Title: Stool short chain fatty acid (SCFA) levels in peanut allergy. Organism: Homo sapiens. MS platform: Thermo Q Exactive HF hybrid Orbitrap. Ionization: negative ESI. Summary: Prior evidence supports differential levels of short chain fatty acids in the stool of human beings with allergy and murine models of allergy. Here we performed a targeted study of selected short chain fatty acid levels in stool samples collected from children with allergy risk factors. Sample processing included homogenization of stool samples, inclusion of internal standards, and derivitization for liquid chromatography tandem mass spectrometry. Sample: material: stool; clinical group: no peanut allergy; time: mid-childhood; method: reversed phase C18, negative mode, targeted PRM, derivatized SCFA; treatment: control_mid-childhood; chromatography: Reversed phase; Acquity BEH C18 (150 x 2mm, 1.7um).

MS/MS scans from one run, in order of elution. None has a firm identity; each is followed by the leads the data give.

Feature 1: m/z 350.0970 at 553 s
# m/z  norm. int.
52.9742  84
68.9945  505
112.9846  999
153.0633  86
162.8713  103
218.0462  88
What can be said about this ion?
Likely formula C11H15N3O3 ([M+CF3COO]-, ion C13H15F3N3O5-). Likely class: Benzene and substituted derivatives. Another ion of the same compound would help confirm this. Estimated probability 0.90.
Assigned peaks: 68.9945 = CF3- | 112.9846 = C2F3O2- | 153.0633 = C5H8F3N2- loss of C8H7NO5 | 218.0462 = C8H9FNO5- loss of C5H6F2N2

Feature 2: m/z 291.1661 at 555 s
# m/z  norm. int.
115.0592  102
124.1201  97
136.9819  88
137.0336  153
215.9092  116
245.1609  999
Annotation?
Formula candidates: C11H23N4O5-, score 0.17. Neutral losses: CH2O2 to 245.1609.

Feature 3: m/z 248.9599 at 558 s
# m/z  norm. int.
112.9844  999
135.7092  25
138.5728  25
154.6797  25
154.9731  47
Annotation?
Reads as inorganic or metal-containing ion. This scan alone may not settle the call. Estimated probability 0.78.

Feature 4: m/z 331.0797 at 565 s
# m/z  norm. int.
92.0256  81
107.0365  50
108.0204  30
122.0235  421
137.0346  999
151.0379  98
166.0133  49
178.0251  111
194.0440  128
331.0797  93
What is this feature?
[M-H]- of C13H12N6O5, probably 1,3-bis(4-nitroanilino)urea, O=C(NNc1ccc([N+](=O)[O-])cc1)NNc1ccc([N+](=O)[O-])cc1. Estimated probability 0.72.
Assigned peaks: 92.0256 = C4H2N3- | 107.0365 = C4H3N4- | 122.0235 = C6H4NO2- (*c1ccc([N+](=O)[O-])cc1) | 166.0133 = C7H4NO4- loss of C6H7N5O | 178.0251 = C7H4N3O3- (*C(=O)NNc1ccc([N+](=O)[O-])cc1) | 194.0440 = C7H6N4O3-• | 331.0797 = C13H11N6O5- (precursor)
Chance of each structure for C13H12N6O5 [M-H]-: 1,3-bis(4-nitroanilino)urea, O=C(NNc1ccc([N+](=O)[O-])cc1)NNc1ccc([N+](=O)[O-])cc1, p=0.72 | none of these, p=0.28

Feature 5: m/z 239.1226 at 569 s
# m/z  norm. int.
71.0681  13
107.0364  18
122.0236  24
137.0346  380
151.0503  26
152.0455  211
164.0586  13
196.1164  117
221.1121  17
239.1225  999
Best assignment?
Neutral losses: HNCO to 196.1164.

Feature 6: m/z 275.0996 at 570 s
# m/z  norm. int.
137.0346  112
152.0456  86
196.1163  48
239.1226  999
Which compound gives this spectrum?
Formula candidates: C17H17ClF-, score 0.12. Neutral losses: HCl to 239.1226.

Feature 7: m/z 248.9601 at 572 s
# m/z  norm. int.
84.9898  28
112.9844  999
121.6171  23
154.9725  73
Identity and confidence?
Likely salt cluster ion: C4H4O8Na3-. This scan alone may not settle the call. Estimated probability 0.95.

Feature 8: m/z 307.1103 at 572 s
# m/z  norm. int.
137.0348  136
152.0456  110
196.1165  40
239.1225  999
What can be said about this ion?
Not annotated.
